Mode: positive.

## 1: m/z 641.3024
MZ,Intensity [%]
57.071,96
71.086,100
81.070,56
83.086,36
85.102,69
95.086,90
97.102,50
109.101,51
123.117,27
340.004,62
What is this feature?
By mass alone: 123.117 C9H15+, 109.101 C8H13+, 97.102 C7H13+, 95.086 C7H11+, 85.102 C6H13+, 83.086 C6H11+, 81.070 C6H9+, 71.086 C5H11+, 57.071 C4H9+. No formula scored well. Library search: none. RT 22.4 min.

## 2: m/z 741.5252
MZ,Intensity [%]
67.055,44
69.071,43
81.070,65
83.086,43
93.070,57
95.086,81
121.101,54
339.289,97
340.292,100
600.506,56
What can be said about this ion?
Ion formula probably C41H75NO8P+. The selected precursor is its M+1 isotope peak. (p = 0.71). RT 22.4 min.

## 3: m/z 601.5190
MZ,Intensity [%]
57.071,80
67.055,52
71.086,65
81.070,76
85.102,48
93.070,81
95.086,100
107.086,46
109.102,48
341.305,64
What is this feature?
Likely formula C39H70O5 ([M+H-H2O]+, ion C39H69O4+). (p = 0.87). RT 22.4 min.
Peak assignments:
- 57.071 C4H9+
- 67.055 C5H7+
- 71.086 C5H11+
- 81.070 C6H9+
- 85.102 C6H13+
- 93.070 C7H9+
- 95.086 C7H11+
- 107.086 C8H11+
- 109.102 C8H13+
- 341.305 C21H41O3+

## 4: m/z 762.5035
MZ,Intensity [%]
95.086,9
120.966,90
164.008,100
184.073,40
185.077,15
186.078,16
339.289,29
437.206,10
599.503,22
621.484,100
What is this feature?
Ion formula C41H74NNaO8P+; adduct and structure open. (p = 0.94). RT 22.5 min.
Peak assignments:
- 95.086 C7H11+
- 164.008 C2H8NNaO4P+
- 186.078 C8H12NO4+
- 339.289 C19H40NaO3+
- 599.503 C37H68NaO4+

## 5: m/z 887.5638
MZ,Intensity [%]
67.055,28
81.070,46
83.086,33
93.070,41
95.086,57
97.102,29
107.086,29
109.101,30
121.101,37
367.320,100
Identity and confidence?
Ion formula C47H84O13P+; adduct and structure open. (p = 0.98). RT 22.5 min.
Peak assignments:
- 67.055 C5H7+
- 81.070 C6H9+
- 83.086 C6H11+
- 93.070 C7H9+
- 95.086 C7H11+
- 97.102 C7H13+
- 107.086 C8H11+
- 109.101 C8H13+
- 121.101 C9H13+

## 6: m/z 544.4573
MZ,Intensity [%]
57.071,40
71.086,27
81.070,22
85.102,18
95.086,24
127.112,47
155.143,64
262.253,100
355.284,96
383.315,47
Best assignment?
Ion formula C31H62NO6+; adduct and structure open. RT 22.6 min.

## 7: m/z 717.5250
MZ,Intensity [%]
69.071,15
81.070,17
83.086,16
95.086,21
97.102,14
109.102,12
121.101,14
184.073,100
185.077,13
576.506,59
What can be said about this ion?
Losses from the precursor: C2H8NO4P to 576.506. By mass alone: 121.101 C9H13+, 109.102 C8H13+, 97.102 C7H13+, 95.086 C7H11+, 83.086 C6H11+, 81.070 C6H9+, 69.071 C5H9+. No formula scored well. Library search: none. RT 22.6 min.

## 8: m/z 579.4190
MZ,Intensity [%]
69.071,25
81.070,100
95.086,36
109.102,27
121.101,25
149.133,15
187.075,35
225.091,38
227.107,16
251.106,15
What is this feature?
Ion formula probably C41H55O2+. (p = 0.74). RT 22.6 min.
Peak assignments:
- 69.071 C5H9+
- 81.070 C6H9+
- 95.086 C7H11+
- 109.102 C8H13+
- 121.101 C9H13+
- 149.133 C11H17+
- 187.075 C12H11O2+
- 225.091 C15H13O2+
- 227.107 C15H15O2+

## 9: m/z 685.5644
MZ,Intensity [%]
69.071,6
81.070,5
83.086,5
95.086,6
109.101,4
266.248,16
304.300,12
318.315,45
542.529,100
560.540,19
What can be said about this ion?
By mass alone: 95.086 C7H11+, 83.086 C6H11+, 81.070 C6H9+, 69.071 C5H9+. No formula scored well. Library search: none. RT 22.6 min.

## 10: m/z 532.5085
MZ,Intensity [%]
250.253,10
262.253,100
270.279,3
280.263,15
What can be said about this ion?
Ion formula C35H66NO2+; adduct and structure open. RT 22.6 min.

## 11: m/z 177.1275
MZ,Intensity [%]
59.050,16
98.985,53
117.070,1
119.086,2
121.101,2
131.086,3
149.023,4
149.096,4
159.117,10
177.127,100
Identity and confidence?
Ion formula C12H17O+; adduct and structure open. RT 22.6 min.

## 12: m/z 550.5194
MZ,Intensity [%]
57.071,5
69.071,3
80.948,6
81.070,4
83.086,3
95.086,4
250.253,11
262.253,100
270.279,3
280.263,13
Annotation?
Ion formula C35H68NO3+; adduct and structure open. RT 22.6 min.

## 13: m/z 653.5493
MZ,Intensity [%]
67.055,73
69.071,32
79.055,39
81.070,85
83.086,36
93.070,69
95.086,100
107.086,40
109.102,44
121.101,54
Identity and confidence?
Likely formula C43H74O5 ([M+H-H2O]+, ion C43H73O4+). Likely class: Glycerolipids. (p = 0.86). RT 22.7 min.
Peak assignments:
- 67.055 C5H7+
- 69.071 C5H9+
- 79.055 C6H7+
- 81.070 C6H9+
- 83.086 C6H11+
- 93.070 C7H9+
- 95.086 C7H11+
- 107.086 C8H11+
- 109.102 C8H13+
- 121.101 C9H13+

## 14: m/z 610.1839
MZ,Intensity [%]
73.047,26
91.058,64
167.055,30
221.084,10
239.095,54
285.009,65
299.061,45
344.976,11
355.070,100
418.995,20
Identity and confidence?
Likely siloxane background ion. (p = 0.95). RT 22.7 min.

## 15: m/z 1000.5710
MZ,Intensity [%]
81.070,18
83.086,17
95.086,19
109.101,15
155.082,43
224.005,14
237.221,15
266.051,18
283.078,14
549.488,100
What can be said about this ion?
By mass alone: 109.101 C8H13+, 95.086 C7H11+, 83.086 C6H11+, 81.070 C6H9+. No formula scored well. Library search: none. RT 22.8 min.

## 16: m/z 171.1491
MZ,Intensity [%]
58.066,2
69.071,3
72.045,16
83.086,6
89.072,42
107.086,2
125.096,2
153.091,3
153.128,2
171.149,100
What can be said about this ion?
[M+H]+ of C9H18N2O; a weak lead is 3-Cyclohexyl-1,1-dimethylurea, CN(C)C(=O)NC1CCCCC1 or something close to it. (p = 0.55). RT 22.8 min.
Ranked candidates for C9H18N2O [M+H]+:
- 3-Cyclohexyl-1,1-dimethylurea, CN(C)C(=O)NC1CCCCC1: 0.32
- none of these: 0.68
Peak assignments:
- 58.066 C3H8N+
- 69.071 C5H9+
- 72.045 C3H6NO+
- 83.086 C6H11+
- 89.072 C3H9N2O+
- 107.086 C8H11+
- 125.096 C8H13O+
- 171.149 C9H19N2O+ precursor

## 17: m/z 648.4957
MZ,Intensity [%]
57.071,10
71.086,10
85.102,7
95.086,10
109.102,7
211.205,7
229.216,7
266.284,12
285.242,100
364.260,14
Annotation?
Ion formula C35H71NO7P+; adduct and structure open. RT 22.9 min.

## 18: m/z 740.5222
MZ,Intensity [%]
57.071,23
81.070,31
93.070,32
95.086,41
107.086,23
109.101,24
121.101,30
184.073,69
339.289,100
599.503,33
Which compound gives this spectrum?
Ion formula C41H75NO8P+; adduct and structure open. Likely class: Glycerophospholipids. (p = 1.00). RT 23.0 min.
Peak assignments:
- 57.071 C4H9+
- 81.070 C6H9+
- 93.070 C7H9+
- 95.086 C7H11+
- 107.086 C8H11+
- 109.101 C8H13+
- 121.101 C9H13+
- 184.073 C5H15NO4P+
- 599.503 C39H67O4+

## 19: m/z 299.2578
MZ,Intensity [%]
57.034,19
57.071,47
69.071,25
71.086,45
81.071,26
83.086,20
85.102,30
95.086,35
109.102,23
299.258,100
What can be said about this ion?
Likely the lipid MG 15:0 (C18H36O4, [M+H-H2O]+). (p = 0.81). RT 23.0 min.
Peak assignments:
- 57.034 C3H5O+
- 57.071 C4H9+
- 69.071 C5H9+
- 71.086 C5H11+
- 81.071 C6H9+
- 83.086 C6H11+
- 85.102 C6H13+
- 95.086 C7H11+
- 109.102 C8H13+
- 299.258 C18H35O3+ precursor

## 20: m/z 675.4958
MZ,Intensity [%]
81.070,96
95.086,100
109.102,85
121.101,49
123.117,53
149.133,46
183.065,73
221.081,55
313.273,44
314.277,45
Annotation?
By mass alone: 149.133 C11H17+, 123.117 C9H15+, 121.101 C9H13+, 109.102 C8H13+, 95.086 C7H11+, 81.070 C6H9+. Formula candidates: C39H67N2O7+ (86% of fragment height). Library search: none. RT 23.1 min.

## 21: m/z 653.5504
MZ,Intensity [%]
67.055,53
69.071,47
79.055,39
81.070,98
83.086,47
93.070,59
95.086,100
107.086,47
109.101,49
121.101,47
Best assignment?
Likely formula C43H74O5 ([M+H-H2O]+, ion C43H73O4+). Likely class: Glycerolipids. (p = 0.87). RT 23.2 min.
Peak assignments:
- 67.055 C5H7+
- 69.071 C5H9+
- 79.055 C6H7+
- 81.070 C6H9+
- 83.086 C6H11+
- 93.070 C7H9+
- 95.086 C7H11+
- 107.086 C8H11+
- 109.101 C8H13+
- 121.101 C9H13+

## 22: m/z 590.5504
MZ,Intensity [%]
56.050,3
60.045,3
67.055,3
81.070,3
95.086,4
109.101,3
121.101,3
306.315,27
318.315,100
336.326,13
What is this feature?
Ion formula C38H72NO3+; adduct and structure open. RT 23.3 min.

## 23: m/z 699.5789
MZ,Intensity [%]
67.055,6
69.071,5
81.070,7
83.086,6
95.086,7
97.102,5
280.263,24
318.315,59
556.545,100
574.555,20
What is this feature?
By mass alone: 95.086 C7H11+, 83.086 C6H11+, 81.070 C6H9+, 67.055 C5H7+. No formula scored well. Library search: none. RT 23.3 min.

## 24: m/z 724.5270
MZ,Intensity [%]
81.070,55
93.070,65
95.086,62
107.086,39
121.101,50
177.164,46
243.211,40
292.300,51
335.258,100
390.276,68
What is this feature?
Ion formula C41H75NO7P+; adduct and structure open. Likely class: Glycerophospholipids. (p = 0.99). RT 23.3 min.
Peak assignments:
- 81.070 C6H9+
- 93.070 C7H9+
- 95.086 C7H11+
- 107.086 C8H11+
- 121.101 C9H13+
- 177.164 C13H21+
- 243.211 C18H27+
- 390.276 C24H38O4+•

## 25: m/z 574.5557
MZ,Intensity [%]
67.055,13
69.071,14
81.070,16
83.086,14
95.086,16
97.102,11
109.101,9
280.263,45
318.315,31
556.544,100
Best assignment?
Ion formula probably C38H72NO2+. RT 23.4 min.

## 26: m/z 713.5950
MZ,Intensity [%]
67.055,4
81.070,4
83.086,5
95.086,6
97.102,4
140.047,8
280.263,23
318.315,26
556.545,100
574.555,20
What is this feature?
By mass alone: 95.086 C7H11+, 83.086 C6H11+. No formula scored well. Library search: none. RT 23.4 min.

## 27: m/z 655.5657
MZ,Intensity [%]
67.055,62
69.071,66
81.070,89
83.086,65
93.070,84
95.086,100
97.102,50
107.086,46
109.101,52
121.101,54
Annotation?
Ion formula probably C43H75O4+. RT 23.6 min.
Peak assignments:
- 67.055 C5H7+
- 69.071 C5H9+
- 81.070 C6H9+
- 83.086 C6H11+
- 93.070 C7H9+
- 95.086 C7H11+
- 97.102 C7H13+
- 107.086 C8H11+
- 109.101 C8H13+
- 121.101 C9H13+

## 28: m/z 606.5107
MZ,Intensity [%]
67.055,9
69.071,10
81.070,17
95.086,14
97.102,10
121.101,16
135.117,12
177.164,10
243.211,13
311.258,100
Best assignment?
Ion formula C37H68NO5+; adduct and structure open. RT 23.6 min.

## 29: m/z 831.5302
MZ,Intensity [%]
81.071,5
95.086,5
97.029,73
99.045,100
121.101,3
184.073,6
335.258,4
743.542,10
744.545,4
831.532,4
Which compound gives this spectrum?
By mass alone: 99.045 C5H7O2+, 97.029 C5H5O2+, 95.086 C7H11+. No formula scored well. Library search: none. RT 23.6 min.

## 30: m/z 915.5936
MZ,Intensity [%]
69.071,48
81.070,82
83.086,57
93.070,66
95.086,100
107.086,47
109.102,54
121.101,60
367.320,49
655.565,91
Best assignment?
Likely formula C49H87O13P ([M+H]+, ion C49H88O13P+). Likely class: Glycerophospholipids. (p = 0.97). RT 23.7 min.
Peak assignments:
- 69.071 C5H9+
- 81.070 C6H9+
- 83.086 C6H11+
- 93.070 C7H9+
- 95.086 C7H11+
- 107.086 C8H11+
- 109.102 C8H13+
- 121.101 C9H13+
- 367.320 C23H43O3+

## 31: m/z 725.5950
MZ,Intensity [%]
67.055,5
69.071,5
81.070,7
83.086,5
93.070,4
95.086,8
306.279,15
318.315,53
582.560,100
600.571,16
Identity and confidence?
By mass alone: 95.086 C7H11+, 81.070 C6H9+, 67.055 C5H7+. No formula scored well. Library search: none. RT 23.8 min.

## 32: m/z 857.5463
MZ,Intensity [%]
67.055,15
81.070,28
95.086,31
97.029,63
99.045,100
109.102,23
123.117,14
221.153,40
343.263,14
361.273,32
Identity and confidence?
By mass alone: 123.117 C9H15+, 109.102 C8H13+, 99.045 C5H7O2+, 97.029 C5H5O2+, 95.086 C7H11+, 81.070 C6H9+, 67.055 C5H7+. No formula scored well. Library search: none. RT 23.8 min.

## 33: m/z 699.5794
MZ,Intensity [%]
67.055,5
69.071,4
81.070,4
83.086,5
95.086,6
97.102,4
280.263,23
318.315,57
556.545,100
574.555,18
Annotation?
By mass alone: 95.086 C7H11+, 83.086 C6H11+. No formula scored well. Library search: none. RT 23.8 min.

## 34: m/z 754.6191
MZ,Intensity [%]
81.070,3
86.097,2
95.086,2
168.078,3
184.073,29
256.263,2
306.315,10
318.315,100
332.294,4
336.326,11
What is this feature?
Ion formula C44H84NO8+; adduct and structure open. RT 23.8 min.

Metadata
Species named by the depositors: Bathymodiolus antarcticus|1684310
Mass spectrometer: Q Exactive
Preparation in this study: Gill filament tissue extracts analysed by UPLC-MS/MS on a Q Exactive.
This injection: material: gill filament
Study: MetaboLights MTBLS746 - GNPS Spatial metabolomics of in situ, host-microbe interactions (UPLC-MS/MS assay)
